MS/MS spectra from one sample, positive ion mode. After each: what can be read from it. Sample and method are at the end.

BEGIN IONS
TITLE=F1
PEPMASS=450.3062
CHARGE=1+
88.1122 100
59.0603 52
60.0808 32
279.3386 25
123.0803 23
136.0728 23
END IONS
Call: Best ion formula, uncertain: C22H44NO8+. This ion alone may not settle the call. (p = 0.61) The spectrum may be mixed. Eluted at 16.9 min. CE 30.
Peaks: m/z 123.0803 C8H11O+ | m/z 88.1122 C5H14N+ | m/z 60.0808 C3H10N+

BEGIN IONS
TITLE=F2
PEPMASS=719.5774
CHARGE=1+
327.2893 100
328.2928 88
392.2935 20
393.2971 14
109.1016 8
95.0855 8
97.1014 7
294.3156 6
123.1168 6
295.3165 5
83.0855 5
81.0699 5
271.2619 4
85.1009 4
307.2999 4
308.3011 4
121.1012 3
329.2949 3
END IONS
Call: Lipid PE O-35:1 (C40H80NO7P, [M+H]+); chains and positions are not fixed. What was isolated is the M+1 isotope of that ion. (p = 0.92). Eluted at 17.0 min. CE 30.

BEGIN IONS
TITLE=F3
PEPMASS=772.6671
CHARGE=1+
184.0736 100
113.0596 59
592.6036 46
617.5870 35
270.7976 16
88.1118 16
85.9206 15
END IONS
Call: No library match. No formula scored well. Neutral losses: C6H12O6 to 592.6036. Low-mass fragments fit 113.0596 C6H9O2+, 88.1118 C5H14N+. Eluted at 17.0 min. CE 30.

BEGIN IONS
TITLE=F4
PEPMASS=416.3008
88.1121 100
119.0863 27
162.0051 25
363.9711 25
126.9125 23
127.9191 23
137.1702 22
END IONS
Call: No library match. Formula candidates: C22H42NO6+ (25% of fragment height). Low-mass fragments fit 88.1121 C5H14N+. The spectrum may be mixed. Eluted at 16.9 min. CE 30.

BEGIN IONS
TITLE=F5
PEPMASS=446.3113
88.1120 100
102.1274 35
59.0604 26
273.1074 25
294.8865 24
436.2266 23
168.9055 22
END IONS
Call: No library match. No formula scored well. Low-mass fragments fit 102.1274 C6H16N+, 88.1120 C5H14N+, 59.0604 C2H7N2+. The spectrum may be mixed. Eluted at 16.9 min. CE 30.

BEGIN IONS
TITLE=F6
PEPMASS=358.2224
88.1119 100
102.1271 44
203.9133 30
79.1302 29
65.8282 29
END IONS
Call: Best ion formula, uncertain: C18H32NO6+. This ion alone may not settle the call. (p = 0.68) The spectrum may be mixed. Eluted at 16.9 min. CE 30.
Peaks: m/z 102.1271 C6H16N+ | m/z 88.1119 C5H14N+

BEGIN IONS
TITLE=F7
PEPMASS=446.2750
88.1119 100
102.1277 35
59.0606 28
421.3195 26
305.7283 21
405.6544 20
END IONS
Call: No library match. No formula scored well. Low-mass fragments fit 102.1277 C6H16N+, 88.1119 C5H14N+, 59.0606 C2H7N2+. The spectrum may be mixed. Eluted at 17.0 min. CE 30.

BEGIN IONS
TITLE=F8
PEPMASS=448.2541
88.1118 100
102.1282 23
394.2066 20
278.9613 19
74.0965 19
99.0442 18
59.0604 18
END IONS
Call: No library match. No formula scored well. Low-mass fragments fit 99.0442 C5H7O2+, 88.1118 C5H14N+, 74.0965 C4H12N+, 59.0604 C2H7N2+. The spectrum may be mixed. Eluted at 17.0 min. CE 30.

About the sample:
Acquired on: Thermo Orbitrap ID-X Tribrid
Method: positive mode lipidomics, C18
Run type: pooled QC
Sample: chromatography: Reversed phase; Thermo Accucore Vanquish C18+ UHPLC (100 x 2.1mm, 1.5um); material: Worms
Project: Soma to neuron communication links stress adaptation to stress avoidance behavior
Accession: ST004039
